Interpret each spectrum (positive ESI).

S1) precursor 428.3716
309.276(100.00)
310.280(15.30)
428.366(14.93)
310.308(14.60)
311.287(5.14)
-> Ion C25H50NO4+, likely [M]+ of C25H50NO4; structure open. Confidence 0.84. tR 503 s.
Peak formulas, by exact mass: 309.276 C20H37O2+ | 310.308 C20H40NO+
Structure candidates for C25H50NO4 [M]+, most likely first: 38% CCCCCCCCC=CCCCCCCCC(=O)OCC[N+](C)(CCO)CCO | 62% none of these

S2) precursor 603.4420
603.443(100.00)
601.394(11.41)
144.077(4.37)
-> Best ion formula, uncertain: C31H64NaO9+. This scan alone may not settle the call. tR 601 s.

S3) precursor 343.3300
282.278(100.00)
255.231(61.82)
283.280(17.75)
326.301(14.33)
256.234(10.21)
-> Ion C20H43N2O2+, likely [M+H]+ of C20H42N2O2; structure open. Confidence 0.97. tR 456 s.
Peak formulas, by exact mass: 255.231 C16H31O2+ | 282.278 C18H36NO+
Structure candidates for C20H42N2O2 [M+H]+, most likely first: 30% N-[2-(2-hydroxyethylamino)ethyl]hexadecanamide, CCCCCCCCCCCCCCCC(=O)NCCNCCO | 9% CCCCCCCCCCCCCCCC(=O)N(CCN)CCO (in silico) | 61% none of these

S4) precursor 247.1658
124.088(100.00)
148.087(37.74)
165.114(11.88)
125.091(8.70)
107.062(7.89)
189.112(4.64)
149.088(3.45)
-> Best ion formula, uncertain: C12H19N6+. Confidence 0.74. tR 857 s.
Peak formulas, by exact mass: 107.062 C6H7N2+ | 124.088 C6H10N3+ | 148.087 C8H10N3+ | 165.114 C8H13N4+ | 189.112 C10H13N4+

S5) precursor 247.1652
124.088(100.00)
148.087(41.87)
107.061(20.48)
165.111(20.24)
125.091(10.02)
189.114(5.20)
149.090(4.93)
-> Best ion formula, uncertain: C12H19N6+. Confidence 0.74. tR 854 s.
Peak formulas, by exact mass: 107.061 C6H7N2+ | 124.088 C6H10N3+ | 148.087 C8H10N3+ | 165.111 C8H13N4+ | 189.114 C10H13N4+

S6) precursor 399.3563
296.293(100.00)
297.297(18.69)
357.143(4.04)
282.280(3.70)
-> Likely pendecamaine, CCCCCCCCCCCCCCCC(=O)NCCC[N+](C)(C)CC(=O)[O-] or a close isomer (C23H46N2O3, [M+H]+). Likely class: Carboxylic acids and derivatives. Confidence 0.79. tR 470 s.
Peak formulas, by exact mass: 296.293 C19H38NO+
Structure candidates for C23H46N2O3 [M+H]+, most likely first: 79% pendecamaine, CCCCCCCCCCCCCCCC(=O)NCCC[N+](C)(C)CC(=O)[O-] | 21% none of these

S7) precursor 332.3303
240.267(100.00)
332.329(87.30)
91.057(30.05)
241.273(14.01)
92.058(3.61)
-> Tentatively dodecyl-[(4-ethylphenyl)methyl]-dimethylazanium, CCCCCCCCCCCC[N+](C)(C)Cc1ccc(CC)cc1 or a related isomer (C23H42N, [M]+). This scan alone may not settle the call. Confidence 0.54. tR 505 s.
Peak formulas, by exact mass: 240.267 C16H34N+ | 332.329 C23H42N+ (precursor)
Structure candidates for C23H42N [M]+, most likely first: 54% dodecyl-[(4-ethylphenyl)methyl]-dimethylazanium, CCCCCCCCCCCC[N+](C)(C)Cc1ccc(CC)cc1 | 46% none of these

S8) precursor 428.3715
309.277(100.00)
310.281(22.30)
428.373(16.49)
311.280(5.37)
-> Ion C25H50NO4+, likely [M]+ of C25H50NO4; structure open. Confidence 0.84. tR 500 s.
Peak formulas, by exact mass: 309.277 C20H37O2+ | 428.373 C25H50NO4+ (precursor)
Structure candidates for C25H50NO4 [M]+, most likely first: 38% CCCCCCCCC=CCCCCCCCC(=O)OCC[N+](C)(CCO)CCO | 62% none of these

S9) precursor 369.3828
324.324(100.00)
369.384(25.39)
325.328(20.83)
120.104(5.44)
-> Ion C23H49N2O+, likely [M+H]+ of C23H48N2O; structure open. Confidence 0.77. tR 521 s.
Peak formulas, by exact mass: 324.324 C21H42NO+ | 369.384 C23H49N2O+ (precursor)
Structure candidates for C23H48N2O [M+H]+, most likely first: 39% Stearamidopropyl dimethylamine, CCCCCCCCCCCCCCCCCC(=O)NCCCN(C)C | 21% N-[3-(dimethylamino)propyl]-16-methylheptadecanamide, CC(C)CCCCCCCCCCCCCCC(=O)NCCCN(C)C | 4% N-[1-(dimethylamino)propan-2-yl]octadecanamide, CCCCCCCCCCCCCCCCCC(=O)NC(C)CN(C)C | 36% none of these

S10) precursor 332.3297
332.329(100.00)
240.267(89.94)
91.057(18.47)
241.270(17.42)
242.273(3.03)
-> Tentatively dodecyl-[(4-ethylphenyl)methyl]-dimethylazanium, CCCCCCCCCCCC[N+](C)(C)Cc1ccc(CC)cc1 or a related isomer (C23H42N, [M]+). This scan alone may not settle the call. Confidence 0.54. tR 504 s.
Peak formulas, by exact mass: 240.267 C16H34N+ | 332.329 C23H42N+ (precursor)
Structure candidates for C23H42N [M]+, most likely first: 54% dodecyl-[(4-ethylphenyl)methyl]-dimethylazanium, CCCCCCCCCCCC[N+](C)(C)Cc1ccc(CC)cc1 | 46% none of these

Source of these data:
Study organism: Homo sapiens
Mass spectrometer: maXis
Health: no asthma
Material: child mattress dust
Title: Mattress Dust
Tags: asthma
MassIVE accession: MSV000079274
